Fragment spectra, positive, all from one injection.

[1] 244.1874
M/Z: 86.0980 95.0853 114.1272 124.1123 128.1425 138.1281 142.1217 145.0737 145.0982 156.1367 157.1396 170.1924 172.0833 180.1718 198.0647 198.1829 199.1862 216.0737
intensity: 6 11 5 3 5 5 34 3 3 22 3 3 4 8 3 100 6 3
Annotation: Losses from the precursor: CH2O2 to 198.1829. Eluted at 3.8 min.

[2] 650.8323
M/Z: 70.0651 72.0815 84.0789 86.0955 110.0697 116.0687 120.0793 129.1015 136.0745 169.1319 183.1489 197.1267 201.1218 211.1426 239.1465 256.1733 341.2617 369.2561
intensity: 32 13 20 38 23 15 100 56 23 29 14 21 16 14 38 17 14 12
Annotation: By mass alone: 86.0955 C5H12N+, 72.0815 C4H10N+, 70.0651 C4H8N+. Often a marker: 86.0955 (leucine or isoleucine immonium), 70.0651 (proline immonium); isomers are possible. Eluted at 3.8 min.

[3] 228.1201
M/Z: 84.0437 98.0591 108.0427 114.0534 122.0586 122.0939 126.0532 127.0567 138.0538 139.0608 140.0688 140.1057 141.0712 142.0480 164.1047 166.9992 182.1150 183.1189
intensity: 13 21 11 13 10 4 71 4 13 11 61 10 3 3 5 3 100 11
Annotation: Losses from the precursor: CH2O2 to 182.1150. Formula candidates: C9H19NNaO4+ (88% of fragment height). Eluted at 3.8 min.

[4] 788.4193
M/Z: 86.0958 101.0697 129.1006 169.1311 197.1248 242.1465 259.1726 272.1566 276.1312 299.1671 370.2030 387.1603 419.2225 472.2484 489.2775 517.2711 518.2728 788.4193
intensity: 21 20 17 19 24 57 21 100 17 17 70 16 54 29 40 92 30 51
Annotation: By mass alone: 86.0958 C5H12N+. Often a marker: 86.0958 (leucine or isoleucine immonium); isomers are possible. Eluted at 3.8 min.

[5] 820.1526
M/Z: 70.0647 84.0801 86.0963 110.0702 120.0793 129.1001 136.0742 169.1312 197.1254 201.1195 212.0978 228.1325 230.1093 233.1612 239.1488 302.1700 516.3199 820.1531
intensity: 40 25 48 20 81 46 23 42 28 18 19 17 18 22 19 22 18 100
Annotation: By mass alone: 86.0963 C5H12N+, 84.0801 C5H10N+, 70.0647 C4H8N+. Often a marker: 86.0963 (leucine or isoleucine immonium), 84.0801 (lysine or pipecolate immonium), 70.0647 (proline immonium); isomers are possible. Eluted at 3.8 min.

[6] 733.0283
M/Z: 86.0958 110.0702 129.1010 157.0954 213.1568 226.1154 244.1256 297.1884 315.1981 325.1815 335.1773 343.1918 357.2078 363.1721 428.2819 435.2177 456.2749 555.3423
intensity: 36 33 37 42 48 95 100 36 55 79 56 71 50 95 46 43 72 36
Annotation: By mass alone: 86.0958 C5H12N+. Often a marker: 86.0958 (leucine or isoleucine immonium); isomers are possible. Eluted at 3.8 min.

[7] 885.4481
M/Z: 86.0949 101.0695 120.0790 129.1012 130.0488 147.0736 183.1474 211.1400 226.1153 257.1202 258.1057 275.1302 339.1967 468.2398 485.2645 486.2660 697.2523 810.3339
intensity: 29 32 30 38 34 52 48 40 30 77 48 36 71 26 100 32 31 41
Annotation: Unassigned. Eluted at 3.8 min.

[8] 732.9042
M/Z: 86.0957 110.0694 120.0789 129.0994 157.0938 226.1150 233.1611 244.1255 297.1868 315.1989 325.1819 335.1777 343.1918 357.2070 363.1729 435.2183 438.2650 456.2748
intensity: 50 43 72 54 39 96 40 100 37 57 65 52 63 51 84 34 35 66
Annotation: By mass alone: 86.0957 C5H12N+. Eluted at 3.9 min.

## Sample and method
Source given for the study: food metagenome
Instrument: maXis
Preparation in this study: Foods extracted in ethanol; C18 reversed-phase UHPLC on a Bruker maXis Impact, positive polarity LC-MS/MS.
Dose: 1x dilution
Material: food
Extract: ethanol
Method: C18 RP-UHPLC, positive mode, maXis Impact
Title: FOOD Project - Plate 1
Accession: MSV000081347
